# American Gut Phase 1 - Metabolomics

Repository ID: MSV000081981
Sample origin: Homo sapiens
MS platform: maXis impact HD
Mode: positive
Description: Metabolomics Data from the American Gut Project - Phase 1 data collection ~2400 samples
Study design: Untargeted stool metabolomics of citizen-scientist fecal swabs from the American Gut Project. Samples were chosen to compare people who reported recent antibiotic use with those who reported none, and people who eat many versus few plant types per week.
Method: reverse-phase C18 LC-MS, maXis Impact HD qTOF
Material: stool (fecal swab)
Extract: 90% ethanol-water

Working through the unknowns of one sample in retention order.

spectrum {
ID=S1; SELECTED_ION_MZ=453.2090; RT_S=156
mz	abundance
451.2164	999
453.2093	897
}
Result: Composition C18H38KO10+; not identified further. This ion alone may not settle the call.

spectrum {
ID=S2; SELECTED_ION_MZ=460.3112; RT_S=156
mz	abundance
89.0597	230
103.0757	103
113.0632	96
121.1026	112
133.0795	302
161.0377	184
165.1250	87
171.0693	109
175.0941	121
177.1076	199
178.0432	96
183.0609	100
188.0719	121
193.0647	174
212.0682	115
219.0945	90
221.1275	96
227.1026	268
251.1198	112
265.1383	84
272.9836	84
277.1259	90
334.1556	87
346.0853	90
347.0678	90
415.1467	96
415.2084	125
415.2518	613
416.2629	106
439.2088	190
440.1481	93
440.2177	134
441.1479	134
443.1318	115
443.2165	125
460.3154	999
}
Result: Mass differences fit C2H7N to 415.2518. Fragments with one fitting formula: 103.0757 C5H11O2+, 89.0597 C4H9O2+. No confident formula. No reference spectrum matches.

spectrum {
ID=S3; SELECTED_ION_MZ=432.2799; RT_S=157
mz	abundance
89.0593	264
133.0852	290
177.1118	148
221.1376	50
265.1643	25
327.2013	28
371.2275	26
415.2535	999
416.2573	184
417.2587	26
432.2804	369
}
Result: Likely Nonaethylene glycol, OCCOCCOCCOCCOCCOCCOCCOCCOCCO (C18H38O10, [M+NH4]+). Class: Organooxygen compounds. (p = 0.87).
Possible structures for C18H38O10 [M+NH4]+ (probability): 0.87 Nonaethylene glycol, OCCOCCOCCOCCOCCOCCOCCOCCOCCO; 0.13 other
Annotated peaks: 432.2804 = precursor; 415.2535 = C18H39O10+ loss of NH3; 221.1376 = C10H21O5+ (piece *CCOCCOCCOCCOCCO); 177.1118 = C8H17O4+ (piece *CCOCCOCCOCCO); 133.0852 = C6H13O3+ (piece *CCOCCOCCO); 89.0593 = C4H9O2+ (piece *CCOCCO)
